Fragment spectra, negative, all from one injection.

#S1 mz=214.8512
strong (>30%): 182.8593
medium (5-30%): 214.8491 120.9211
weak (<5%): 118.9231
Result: Reads as inorganic or metal-containing ion. This scan alone may not settle the call. The spectrum may be mixed. RT = 36.4 min Energy setting: 21.5.

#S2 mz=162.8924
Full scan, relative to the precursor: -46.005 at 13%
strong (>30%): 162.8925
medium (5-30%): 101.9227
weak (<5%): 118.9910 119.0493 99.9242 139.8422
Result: Reads as inorganic or metal-containing ion. RT = 36.3 min Energy setting: 21.5.

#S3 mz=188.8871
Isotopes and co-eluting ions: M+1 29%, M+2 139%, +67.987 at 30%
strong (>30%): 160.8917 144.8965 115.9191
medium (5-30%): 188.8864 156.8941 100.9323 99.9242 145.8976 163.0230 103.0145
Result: Reads as inorganic or metal-containing ion. RT = 36.3 min Energy setting: 21.5.

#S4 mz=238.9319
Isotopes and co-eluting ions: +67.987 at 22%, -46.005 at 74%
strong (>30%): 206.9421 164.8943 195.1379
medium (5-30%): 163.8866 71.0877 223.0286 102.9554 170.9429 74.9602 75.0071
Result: Reads as inorganic or metal-containing ion. RT = 36.3 min Energy setting: 21.5.

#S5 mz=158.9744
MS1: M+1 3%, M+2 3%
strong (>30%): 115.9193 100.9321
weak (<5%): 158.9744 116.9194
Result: Reads as inorganic or metal-containing ion. RT = 36.3 min Energy setting: 21.5.

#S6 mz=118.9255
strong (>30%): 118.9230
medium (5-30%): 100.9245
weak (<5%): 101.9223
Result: Reads as inorganic or metal-containing ion. This scan alone may not settle the call. The spectrum may be mixed. RT = 36.3 min Energy setting: 21.5.

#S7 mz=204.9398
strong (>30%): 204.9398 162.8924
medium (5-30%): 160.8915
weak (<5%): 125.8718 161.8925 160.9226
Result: Reads as inorganic or metal-containing ion. This scan alone may not settle the call. RT = 36.3 min Energy setting: 21.5.

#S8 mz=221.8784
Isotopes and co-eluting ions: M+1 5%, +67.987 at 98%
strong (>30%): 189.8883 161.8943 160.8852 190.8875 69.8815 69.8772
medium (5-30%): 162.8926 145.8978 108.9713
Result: Reads as inorganic or metal-containing ion. RT = 36.3 min Energy setting: 21.5.

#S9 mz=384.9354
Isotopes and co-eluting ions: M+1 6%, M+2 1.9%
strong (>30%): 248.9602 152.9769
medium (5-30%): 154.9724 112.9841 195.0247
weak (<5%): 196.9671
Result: Reads as inorganic or metal-containing ion. RT = 36.3 min Energy setting: 21.5.

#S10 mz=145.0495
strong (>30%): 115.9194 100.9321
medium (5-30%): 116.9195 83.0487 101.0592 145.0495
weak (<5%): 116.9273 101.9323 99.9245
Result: Reads as inorganic or metal-containing ion. The spectrum may be mixed. RT = 36.3 min Energy setting: 21.5.

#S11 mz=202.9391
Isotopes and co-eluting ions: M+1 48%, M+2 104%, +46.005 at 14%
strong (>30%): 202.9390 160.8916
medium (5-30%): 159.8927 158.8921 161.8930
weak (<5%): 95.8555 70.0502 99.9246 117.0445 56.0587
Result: Reads as inorganic or metal-containing ion. RT = 36.3 min Energy setting: 21.5.

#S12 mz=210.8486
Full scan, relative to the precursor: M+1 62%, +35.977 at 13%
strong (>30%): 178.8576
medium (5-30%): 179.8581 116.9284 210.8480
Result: Reads as inorganic or metal-containing ion. RT = 36.3 min Energy setting: 21.5.

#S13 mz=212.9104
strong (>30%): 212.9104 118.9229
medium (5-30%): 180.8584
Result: Reads as inorganic or metal-containing ion. RT = 36.3 min Energy setting: 21.5.

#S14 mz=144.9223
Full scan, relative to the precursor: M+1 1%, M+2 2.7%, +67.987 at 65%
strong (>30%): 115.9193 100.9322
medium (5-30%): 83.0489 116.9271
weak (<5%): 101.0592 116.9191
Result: Reads as inorganic or metal-containing ion. RT = 36.3 min Energy setting: 21.5.

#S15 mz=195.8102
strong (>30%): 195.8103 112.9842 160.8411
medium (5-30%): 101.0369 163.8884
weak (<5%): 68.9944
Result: Reads as inorganic or metal-containing ion. RT = 36.3 min Energy setting: 21.5.

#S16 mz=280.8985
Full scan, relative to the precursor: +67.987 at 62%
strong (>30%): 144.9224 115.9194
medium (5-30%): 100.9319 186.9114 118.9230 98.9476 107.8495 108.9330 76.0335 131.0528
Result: Reads as inorganic or metal-containing ion. RT = 36.3 min Energy setting: 21.5.

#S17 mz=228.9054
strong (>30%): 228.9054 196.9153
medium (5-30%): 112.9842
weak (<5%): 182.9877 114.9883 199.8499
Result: Reads as inorganic or metal-containing ion. RT = 36.3 min Energy setting: 21.5.

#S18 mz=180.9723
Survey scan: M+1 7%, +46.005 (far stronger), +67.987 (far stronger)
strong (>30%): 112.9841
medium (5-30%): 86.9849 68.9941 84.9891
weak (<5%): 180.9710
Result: Reads as inorganic or metal-containing ion. RT = 36.3 min Energy setting: 21.5.

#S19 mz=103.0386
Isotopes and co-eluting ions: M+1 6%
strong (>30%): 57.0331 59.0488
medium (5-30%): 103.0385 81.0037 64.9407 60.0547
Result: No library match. Formula: undetermined. Mass differences fit CO2 to 59.0488, CH2O2 to 57.0331. RT = 36.3 min Energy setting: 21.5.

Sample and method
Sample origin: Solanum lycopersicum
MS platform: Thermo Q Exactive Plus Orbitrap
Material: roots
Treatment: hypoxia (48 h waterlogging)
Extract: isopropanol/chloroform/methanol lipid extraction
Method: C30 reversed phase, negative mode
Strain: Moneymaker
Dataset: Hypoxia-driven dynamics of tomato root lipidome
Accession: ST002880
